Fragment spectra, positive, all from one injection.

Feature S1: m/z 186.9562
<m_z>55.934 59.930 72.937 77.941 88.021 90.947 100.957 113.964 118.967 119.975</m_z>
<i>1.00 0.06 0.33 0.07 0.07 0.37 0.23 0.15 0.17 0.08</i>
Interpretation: Likely inorganic or metal-containing ion. Estimated probability 0.80. RT = 8.7 min

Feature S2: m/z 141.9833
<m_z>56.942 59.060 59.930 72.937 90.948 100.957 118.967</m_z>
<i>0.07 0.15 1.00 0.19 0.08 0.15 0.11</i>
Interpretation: Likely inorganic or metal-containing ion. Estimated probability 0.80. RT = 8.7 min

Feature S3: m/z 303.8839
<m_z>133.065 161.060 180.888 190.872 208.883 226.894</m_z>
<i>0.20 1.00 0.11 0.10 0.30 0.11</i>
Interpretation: Likely inorganic or metal-containing ion. A better scan would help confirm this. Estimated probability 0.78. RT = 8.7 min

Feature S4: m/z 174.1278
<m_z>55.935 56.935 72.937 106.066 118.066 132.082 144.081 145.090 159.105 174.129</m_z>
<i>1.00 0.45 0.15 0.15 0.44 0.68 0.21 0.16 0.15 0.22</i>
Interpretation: Tentative composition C12H16N+. The call may need more than this one scan. RT = 8.7 min

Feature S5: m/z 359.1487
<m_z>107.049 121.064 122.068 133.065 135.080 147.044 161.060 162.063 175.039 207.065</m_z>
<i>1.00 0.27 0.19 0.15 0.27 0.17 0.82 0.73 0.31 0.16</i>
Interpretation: Tentatively COc1cc(C=CC(=O)OCCCc2ccc(O)cc2)cc(OC)c1O or a related isomer (C20H22O6, [M+H]+). Likely class: Cinnamic acids and derivatives. Estimated probability 0.52. RT = 8.7 min.
Candidates for C20H22O6 [M+H]+, with the chance of each: 0.39 COc1cc(C=CC(=O)OCCCc2ccc(O)cc2)cc(OC)c1O; 0.61 none of these
Annotated peaks: 107.049 = C7H7O+; 121.064 = C8H9O+; 133.065 = C9H9O+; 135.080 = C9H11O+; 147.044 = C9H7O2+; 161.060 = C10H9O2+; 175.039 = C10H7O3+; 207.065 = C11H11O4+

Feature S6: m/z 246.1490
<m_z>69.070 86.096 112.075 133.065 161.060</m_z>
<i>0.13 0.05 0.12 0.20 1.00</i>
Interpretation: Tentatively 3-(4-methoxyphenyl)-1-piperidin-1-ylprop-2-en-1-one, COc1ccc(C=CC(=O)N2CCCCC2)cc1 (C15H19NO2, [M+H]+). Likely class: Cinnamic acids and derivatives. Estimated probability 0.57. RT = 8.7 min.
Candidates for C15H19NO2 [M+H]+, with the chance of each: 0.57 3-(4-methoxyphenyl)-1-piperidin-1-ylprop-2-en-1-one, COc1ccc(C=CC(=O)N2CCCCC2)cc1; 0.43 none of these
Annotated peaks: 69.070 = C5H9+; 86.096 = C5H12N+; 112.075 = C6H10NO+; 133.065 = C9H9O+; 161.060 = C10H9O2+ (loss of C5H11N)

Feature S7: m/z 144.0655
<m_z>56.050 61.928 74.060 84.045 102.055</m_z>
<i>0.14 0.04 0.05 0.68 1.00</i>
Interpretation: Ion C6H10NO3+, likely [M+H]+ of C6H9NO3; structure open. Estimated probability 0.86. RT = 8.7 min.
Annotated peaks: 56.050 = C3H6N+ (loss of C3H4O3); 74.060 = C3H8NO+ (loss of C3H2O2); 84.045 = C4H6NO+ (loss of C2H4O2); 102.055 = C4H8NO2+ (loss of C2H2O)

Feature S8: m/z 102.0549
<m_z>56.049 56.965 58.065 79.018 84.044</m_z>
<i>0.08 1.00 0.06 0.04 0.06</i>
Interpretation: The ion is C4H8NO2+. Much of the strong signal is not assigned to this ion. RT = 8.7 min

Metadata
Organism: Piper
MS platform: Orbitrap ID-X
Preparation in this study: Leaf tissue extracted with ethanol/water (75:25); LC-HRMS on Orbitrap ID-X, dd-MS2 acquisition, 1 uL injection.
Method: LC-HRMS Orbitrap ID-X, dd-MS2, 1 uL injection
Extract: ethanol/water 75:25
Material: leaf
Dataset: Piper Plants LC-HRMS Screening
